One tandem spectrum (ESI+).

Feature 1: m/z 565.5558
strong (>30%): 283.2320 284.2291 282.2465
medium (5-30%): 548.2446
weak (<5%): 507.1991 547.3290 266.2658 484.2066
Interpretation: Best ion formula, uncertain: C36H71N2O2+. The selected precursor is its M+2 isotope peak. Retention 592 s.

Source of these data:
Sample origin: Homo sapiens
Study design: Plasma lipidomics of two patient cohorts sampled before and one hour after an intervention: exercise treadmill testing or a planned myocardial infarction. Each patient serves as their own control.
Extract: modified Folch chloroform/methanol
Method: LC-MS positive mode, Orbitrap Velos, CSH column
Material: plasma
Dataset: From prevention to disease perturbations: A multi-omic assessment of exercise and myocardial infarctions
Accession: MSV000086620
